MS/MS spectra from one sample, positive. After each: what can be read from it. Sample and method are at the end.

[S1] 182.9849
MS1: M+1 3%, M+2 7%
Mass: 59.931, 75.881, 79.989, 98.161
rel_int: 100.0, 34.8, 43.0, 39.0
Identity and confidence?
Likely inorganic or metal-containing ion. This scan alone may not settle the call. (p = 0.78). Retention 1813 s. Energy setting: 53.

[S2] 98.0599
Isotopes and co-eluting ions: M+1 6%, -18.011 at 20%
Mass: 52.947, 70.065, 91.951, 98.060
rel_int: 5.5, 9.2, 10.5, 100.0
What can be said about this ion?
Best ion formula, uncertain: C5H8NO+. Retention 1814 s. Energy setting: 53.

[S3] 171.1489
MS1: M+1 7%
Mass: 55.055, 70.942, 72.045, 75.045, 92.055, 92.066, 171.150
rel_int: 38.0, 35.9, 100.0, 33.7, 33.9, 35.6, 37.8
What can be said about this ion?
Best ion formula, uncertain: C9H19N2O+. Retention 1814 s. Energy setting: 53.

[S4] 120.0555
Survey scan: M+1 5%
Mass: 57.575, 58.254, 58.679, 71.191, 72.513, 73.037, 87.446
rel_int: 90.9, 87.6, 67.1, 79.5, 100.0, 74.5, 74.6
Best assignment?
Best ion formula, uncertain: C6H6N3+. Another ion of the same compound would help confirm this. Some main peaks are unassigned, so the spectrum may be mixed. Retention 1814 s. Energy setting: 53.

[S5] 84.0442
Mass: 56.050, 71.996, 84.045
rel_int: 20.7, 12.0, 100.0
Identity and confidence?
Ion C4H6NO+, likely [M+H]+ of C4H5NO; structure open. (p = 0.89) The spectrum may be mixed. Retention 1814 s. Energy setting: 53.
Annotated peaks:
56.050 = C3H6N+ loss of CO
84.045 = precursor

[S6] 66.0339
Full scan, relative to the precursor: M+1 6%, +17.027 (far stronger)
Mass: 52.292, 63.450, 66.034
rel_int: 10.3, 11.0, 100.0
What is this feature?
Best ion formula, uncertain: C4H4N+. Another ion of the same compound would help confirm this. Retention 1814 s. Energy setting: 53.

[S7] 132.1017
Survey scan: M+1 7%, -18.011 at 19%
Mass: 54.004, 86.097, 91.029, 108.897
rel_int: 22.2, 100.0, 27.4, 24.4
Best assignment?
Ion C6H14NO2+, likely [M+H]+ of C6H13NO2; structure open. Class: Carboxylic acids and derivatives. (p = 0.77). Retention 1817 s. Energy setting: 53.
Candidates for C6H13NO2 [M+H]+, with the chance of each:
Isoleucine, CCC(C)C(N)C(=O)O, p=27%
Leucine, CC(C)CC(N)C(=O)O, p=4%
none of these, p=69%
Annotated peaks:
86.097 = C5H12N+ loss of CH2O2

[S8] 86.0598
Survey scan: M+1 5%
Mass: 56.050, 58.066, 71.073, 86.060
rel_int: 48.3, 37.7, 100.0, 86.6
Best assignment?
Ion C4H8NO+, likely [M+H]+ of C4H7NO; structure open. Retention 1817 s. Energy setting: 53.

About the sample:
Organism or sample type: Rattus norvegicus
Instrument: Thermo Q Exactive Orbitrap
Study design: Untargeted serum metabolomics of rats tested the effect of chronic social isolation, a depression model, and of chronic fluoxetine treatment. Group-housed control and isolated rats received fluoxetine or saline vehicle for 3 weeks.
Sample: treatment: fluoxetine; dose: 15 mg/kg/day; material: serum; health: control (group housed); time: 3 weeks treatment
Dataset: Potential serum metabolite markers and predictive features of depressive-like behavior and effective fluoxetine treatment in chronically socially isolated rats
